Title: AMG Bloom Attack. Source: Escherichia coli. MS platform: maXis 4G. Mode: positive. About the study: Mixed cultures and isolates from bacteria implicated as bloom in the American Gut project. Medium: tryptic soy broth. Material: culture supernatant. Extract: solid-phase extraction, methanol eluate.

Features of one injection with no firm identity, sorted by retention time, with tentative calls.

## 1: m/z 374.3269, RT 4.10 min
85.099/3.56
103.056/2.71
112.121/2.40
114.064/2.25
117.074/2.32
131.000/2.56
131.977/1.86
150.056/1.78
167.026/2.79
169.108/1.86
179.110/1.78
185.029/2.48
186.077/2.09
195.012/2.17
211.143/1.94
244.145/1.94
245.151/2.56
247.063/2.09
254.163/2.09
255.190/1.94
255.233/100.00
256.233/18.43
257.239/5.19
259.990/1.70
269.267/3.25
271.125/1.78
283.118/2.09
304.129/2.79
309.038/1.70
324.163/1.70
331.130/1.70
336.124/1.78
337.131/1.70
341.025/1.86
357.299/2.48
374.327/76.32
Tentatively bis(2-hydroxyethyl)-methyl-(2-tetradecanoyloxyethyl)azanium, CCCCCCCCCCCCCC(=O)OCC[N+](C)(CCO)CCO or a related isomer (C21H44NO4, [M]+). This scan alone may not settle the call. Confidence 0.55.
Peak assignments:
m/z 255.233 C16H31O2+ (C5H13NO2 lost)
m/z 374.327 C21H44NO4+ (precursor)
Structure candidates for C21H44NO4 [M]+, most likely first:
bis(2-hydroxyethyl)-methyl-(2-tetradecanoyloxyethyl)azanium, CCCCCCCCCCCCCC(=O)OCC[N+](C)(CCO)CCO 0.55
not listed 0.45

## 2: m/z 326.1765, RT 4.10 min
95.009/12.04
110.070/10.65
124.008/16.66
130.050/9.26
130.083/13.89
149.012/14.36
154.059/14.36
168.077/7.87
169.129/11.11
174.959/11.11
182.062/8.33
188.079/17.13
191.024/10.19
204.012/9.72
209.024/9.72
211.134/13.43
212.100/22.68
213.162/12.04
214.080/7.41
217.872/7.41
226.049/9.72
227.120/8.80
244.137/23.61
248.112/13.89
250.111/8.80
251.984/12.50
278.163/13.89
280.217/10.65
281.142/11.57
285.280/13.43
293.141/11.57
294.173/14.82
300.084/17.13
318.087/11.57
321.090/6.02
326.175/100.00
The ion is C15H29NNaO3S+. Another ion of the same compound would help confirm this.

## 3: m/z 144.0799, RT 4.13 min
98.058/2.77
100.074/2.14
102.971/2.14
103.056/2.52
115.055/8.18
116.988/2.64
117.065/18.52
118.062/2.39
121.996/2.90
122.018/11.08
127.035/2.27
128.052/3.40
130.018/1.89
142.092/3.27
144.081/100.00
The ion is C10H10N+. This scan alone may not settle the call.

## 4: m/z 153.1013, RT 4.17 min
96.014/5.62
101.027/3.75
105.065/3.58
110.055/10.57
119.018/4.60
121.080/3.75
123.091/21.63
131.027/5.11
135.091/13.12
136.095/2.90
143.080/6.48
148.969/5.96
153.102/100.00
The ion is C8H13N2O+. This scan alone may not settle the call.

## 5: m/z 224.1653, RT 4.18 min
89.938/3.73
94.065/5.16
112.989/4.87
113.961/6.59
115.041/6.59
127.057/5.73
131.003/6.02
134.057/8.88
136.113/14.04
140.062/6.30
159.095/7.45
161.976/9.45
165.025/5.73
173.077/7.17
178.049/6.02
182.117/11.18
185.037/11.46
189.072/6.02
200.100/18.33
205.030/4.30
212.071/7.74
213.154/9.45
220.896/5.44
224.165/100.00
Losses from the precursor: C3H6 to 182.117. Low-mass fragments fit 94.065 C6H8N+. No formula scored well. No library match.

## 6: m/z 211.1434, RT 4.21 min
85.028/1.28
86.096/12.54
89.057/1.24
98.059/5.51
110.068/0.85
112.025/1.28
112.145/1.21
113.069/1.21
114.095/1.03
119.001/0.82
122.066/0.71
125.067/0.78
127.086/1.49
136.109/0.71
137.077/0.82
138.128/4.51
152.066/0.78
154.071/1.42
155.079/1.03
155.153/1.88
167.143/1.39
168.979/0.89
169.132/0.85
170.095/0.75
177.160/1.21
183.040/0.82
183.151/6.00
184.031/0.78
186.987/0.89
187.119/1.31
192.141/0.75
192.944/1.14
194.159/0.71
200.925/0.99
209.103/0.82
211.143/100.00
Tentatively Cyclo(proline-leucine), CC(C)CC1NC(=O)C2CCCN2C1=O or a related isomer (C11H18N2O2, [M+H]+). Likely class: Carboxylic acids and derivatives. Confidence 0.57.
Peak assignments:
m/z 85.028 C4H5O2+ (C7H14N2 lost)
m/z 86.096 C5H12N+ (C6H7NO2 lost)
m/z 98.059 C5H8NO+ (C6H11NO lost)
m/z 113.069 C5H9N2O+ (C6H10O lost)
m/z 127.086 C6H11N2O+ (C5H8O lost)
m/z 138.128 C9H16N+ (C2H3NO2 lost)
m/z 155.153 C9H19N2+ (C2O2 lost)
m/z 169.132 C9H17N2O+ (C2H2O lost)
m/z 211.143 C11H19N2O2+ (precursor)
Structure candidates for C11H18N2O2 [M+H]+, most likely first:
Cyclo(proline-leucine), CC(C)CC1NC(=O)C2CCCN2C1=O 0.57
CCCCC1NC(=O)C2CCCN2C1=O 0.06
not listed 0.37

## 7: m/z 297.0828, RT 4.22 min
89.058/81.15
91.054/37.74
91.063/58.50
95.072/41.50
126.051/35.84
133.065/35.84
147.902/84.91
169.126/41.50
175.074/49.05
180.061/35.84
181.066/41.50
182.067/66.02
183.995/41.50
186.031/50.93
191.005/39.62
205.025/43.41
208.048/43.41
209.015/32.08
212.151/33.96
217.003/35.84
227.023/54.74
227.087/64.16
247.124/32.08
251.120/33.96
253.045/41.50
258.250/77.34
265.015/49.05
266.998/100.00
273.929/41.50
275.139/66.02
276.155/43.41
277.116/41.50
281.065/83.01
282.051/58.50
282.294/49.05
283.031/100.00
Low-mass fragments fit 91.054 C7H7+, 89.058 C4H9O2+. Often a marker: 91.054 (benzyl or tropylium), 89.058 (polyethylene glycol unit); isomers are possible. No formula scored well. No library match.

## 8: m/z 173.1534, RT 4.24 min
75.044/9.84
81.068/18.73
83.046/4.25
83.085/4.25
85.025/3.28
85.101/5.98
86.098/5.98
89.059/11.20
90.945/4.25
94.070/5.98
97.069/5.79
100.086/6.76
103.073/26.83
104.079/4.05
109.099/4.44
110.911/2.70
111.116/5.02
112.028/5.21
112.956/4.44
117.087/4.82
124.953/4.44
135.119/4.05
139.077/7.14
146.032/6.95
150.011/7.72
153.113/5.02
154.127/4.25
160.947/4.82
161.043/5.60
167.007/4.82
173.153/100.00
Low-mass fragments fit 111.116 C8H15+, 89.059 C4H9O2+, 85.101 C6H13+, 83.085 C6H11+, 75.044 C3H7O2+. Often a marker: 89.059 (polyethylene glycol unit); isomers are possible. No formula scored well. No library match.

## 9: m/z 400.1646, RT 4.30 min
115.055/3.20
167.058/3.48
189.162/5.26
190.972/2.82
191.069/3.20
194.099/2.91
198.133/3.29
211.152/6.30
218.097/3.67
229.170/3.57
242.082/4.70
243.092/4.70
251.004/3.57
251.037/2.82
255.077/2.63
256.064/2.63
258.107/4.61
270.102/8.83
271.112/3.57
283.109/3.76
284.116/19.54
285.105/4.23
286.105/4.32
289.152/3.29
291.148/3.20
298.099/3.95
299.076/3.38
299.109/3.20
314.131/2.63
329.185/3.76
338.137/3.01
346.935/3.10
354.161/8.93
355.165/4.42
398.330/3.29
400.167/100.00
No formula scored well. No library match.

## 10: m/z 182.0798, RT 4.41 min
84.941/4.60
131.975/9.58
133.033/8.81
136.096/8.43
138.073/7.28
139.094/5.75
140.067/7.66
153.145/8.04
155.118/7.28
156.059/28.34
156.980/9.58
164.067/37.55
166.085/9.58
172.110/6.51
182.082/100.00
Tentative composition C9H12NO3+. This scan alone may not settle the call.

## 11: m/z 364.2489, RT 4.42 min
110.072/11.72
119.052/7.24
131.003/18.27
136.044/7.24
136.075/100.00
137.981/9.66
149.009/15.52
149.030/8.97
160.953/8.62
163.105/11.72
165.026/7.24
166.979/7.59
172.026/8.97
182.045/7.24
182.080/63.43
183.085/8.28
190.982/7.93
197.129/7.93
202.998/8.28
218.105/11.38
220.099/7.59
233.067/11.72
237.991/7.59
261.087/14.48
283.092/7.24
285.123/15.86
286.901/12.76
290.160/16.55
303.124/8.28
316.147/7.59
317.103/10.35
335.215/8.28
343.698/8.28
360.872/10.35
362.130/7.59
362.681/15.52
Tentative composition C21H34NO4+. Likely class: Carboxylic acids and derivatives. Confidence 0.90.
Peak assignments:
m/z 136.075 C8H10NO+
m/z 182.045 C8H8NO4+ (C13H26 lost)
m/z 182.080 C9H12NO3+ (C12H22O lost)
Structure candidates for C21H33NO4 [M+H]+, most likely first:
N-Dodecanoyl-Tyrosine, CCCCCCCCCCCC(=O)NC(Cc1ccc(O)cc1)C(=O)O 0.09
not listed 0.91

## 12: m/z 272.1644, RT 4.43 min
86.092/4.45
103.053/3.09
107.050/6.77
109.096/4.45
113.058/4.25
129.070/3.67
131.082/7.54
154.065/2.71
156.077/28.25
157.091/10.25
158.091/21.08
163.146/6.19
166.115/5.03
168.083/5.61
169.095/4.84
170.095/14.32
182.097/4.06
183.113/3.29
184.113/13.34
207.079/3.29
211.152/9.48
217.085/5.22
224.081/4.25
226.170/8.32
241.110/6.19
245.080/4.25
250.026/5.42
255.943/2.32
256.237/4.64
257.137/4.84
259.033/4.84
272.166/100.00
Tentative composition C17H22NO2+.

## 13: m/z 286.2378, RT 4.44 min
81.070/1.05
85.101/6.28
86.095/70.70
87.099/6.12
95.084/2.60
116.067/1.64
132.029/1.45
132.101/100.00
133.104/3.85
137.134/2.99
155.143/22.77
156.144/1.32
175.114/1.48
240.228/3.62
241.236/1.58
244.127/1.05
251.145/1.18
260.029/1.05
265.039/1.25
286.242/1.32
Tentatively 2-(decanoylamino)hexanoic acid, CCCCCCCCCC(=O)NC(CCCC)C(=O)O or a related isomer (C16H31NO3, [M+H]+). Likely class: Carboxylic acids and derivatives. Confidence 0.51.
Peak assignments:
m/z 85.101 C6H13+
m/z 86.095 C5H12N+
m/z 132.101 C6H14NO2+ (C10H18O lost)
m/z 155.143 C10H19O+ (C6H13NO2 lost)
Structure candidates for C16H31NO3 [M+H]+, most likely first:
Leu-C10:0, CCCCCCCCCC(=O)NC(CC(C)C)C(=O)O 0.30
2-(decanoylamino)hexanoic acid, CCCCCCCCCC(=O)NC(CCCC)C(=O)O 0.04
2-(decanoylamino)-3-methylpentanoic acid, CCCCCCCCCC(=O)NC(C(=O)O)C(C)CC (in silico) 0.03
not listed 0.63

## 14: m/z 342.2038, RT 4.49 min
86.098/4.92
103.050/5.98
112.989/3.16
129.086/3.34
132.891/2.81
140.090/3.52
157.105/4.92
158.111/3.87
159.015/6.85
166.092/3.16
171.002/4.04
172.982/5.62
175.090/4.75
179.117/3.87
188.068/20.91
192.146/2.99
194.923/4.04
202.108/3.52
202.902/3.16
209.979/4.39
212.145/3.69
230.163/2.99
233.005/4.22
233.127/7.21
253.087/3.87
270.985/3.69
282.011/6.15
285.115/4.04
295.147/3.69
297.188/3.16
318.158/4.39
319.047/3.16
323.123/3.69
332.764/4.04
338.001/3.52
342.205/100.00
The ion is C19H29NNaO3+. Another ion of the same compound would help confirm this.

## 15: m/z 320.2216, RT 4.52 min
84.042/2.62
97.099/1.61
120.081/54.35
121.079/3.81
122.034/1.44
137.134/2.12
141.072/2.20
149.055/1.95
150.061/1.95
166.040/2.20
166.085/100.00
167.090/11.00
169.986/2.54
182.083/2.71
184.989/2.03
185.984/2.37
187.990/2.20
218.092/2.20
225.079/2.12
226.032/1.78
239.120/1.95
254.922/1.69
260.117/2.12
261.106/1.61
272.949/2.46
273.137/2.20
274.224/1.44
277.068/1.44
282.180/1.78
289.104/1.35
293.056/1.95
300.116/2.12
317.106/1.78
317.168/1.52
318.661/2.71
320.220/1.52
Tentatively Phe-C10:0, CCCCCCCCCC(=O)NC(Cc1ccccc1)C(=O)O or a related isomer (C19H29NO3, [M+H]+). This scan alone may not settle the call. Confidence 0.60.
Peak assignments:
m/z 120.081 C8H10N+
m/z 166.085 C9H12NO2+ (C10H18O lost)
m/z 320.220 C19H30NO3+ (precursor)
Structure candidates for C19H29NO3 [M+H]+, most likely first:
Phe-C10:0, CCCCCCCCCC(=O)NC(Cc1ccccc1)C(=O)O 0.41
not listed 0.59

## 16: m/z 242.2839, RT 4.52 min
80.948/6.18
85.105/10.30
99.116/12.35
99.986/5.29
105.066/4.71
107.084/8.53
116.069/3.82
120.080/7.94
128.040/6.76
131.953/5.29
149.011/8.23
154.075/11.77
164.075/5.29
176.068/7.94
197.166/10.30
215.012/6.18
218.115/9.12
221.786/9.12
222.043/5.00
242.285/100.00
Tentative composition C16H36N+.
